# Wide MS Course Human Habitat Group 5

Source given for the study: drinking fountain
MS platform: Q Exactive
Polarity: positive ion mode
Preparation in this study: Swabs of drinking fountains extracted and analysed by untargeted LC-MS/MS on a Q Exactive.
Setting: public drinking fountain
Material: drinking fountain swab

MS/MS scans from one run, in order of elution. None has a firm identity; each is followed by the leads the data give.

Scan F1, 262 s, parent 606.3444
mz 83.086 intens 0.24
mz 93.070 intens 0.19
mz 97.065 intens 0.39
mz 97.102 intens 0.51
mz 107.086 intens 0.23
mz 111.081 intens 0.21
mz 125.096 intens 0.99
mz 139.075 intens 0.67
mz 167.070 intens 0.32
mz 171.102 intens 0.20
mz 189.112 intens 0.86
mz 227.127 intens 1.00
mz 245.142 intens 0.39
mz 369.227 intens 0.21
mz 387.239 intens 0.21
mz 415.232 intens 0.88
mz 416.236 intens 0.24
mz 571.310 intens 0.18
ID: Best ion formula, uncertain: C29H52NO12+. A better scan would help confirm this.
Peak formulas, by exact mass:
- 83.086: C6H11+
- 93.070: C7H9+
- 97.065: C6H9O+
- 97.102: C7H13+
- 107.086: C8H11+
- 111.081: C7H11O+
- 139.075: C8H11O2+
- 167.070: C9H11O3+
- 171.102: C9H15O3+
- 189.112: C9H17O4+
- 227.127: C12H19O4+
- 245.142: C15H19NO2+•
- 369.227: C20H33O6+
- 387.239: C20H35O7+
- 415.232: C21H35O8+ (loss of C8H17NO4)
- 571.310: C29H47O11+ (loss of H2O + NH3)

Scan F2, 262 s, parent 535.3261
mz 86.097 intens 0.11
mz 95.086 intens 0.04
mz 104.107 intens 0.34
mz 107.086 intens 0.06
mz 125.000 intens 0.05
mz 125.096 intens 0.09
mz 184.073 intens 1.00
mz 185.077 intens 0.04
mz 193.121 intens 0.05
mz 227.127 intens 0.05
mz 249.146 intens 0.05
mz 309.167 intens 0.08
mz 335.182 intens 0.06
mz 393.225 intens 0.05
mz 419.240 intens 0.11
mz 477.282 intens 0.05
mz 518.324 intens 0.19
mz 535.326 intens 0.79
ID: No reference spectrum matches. Formula: undetermined. Fragments with one fitting formula: 107.086 C8H11+, 104.107 C5H14NO+, 86.097 C5H12N+.

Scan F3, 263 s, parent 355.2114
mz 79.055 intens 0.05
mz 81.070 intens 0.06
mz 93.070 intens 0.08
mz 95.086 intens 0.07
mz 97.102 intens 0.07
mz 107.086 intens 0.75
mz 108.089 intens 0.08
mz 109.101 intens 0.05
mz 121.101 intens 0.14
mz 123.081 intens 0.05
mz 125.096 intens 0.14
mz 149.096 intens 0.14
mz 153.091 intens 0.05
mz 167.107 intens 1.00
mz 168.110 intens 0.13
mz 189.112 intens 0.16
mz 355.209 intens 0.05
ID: Likely formula C19H30O6 ([M+H]+, ion C19H31O6+).
Peak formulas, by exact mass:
- 79.055: C6H7+
- 81.070: C6H9+
- 93.070: C7H9+
- 95.086: C7H11+
- 97.102: C7H13+
- 107.086: C8H11+
- 109.101: C8H13+
- 167.107: C10H15O2+ (loss of C9H16O4)
- 189.112: C9H17O4+ (loss of C10H14O2)
- 355.209: precursor
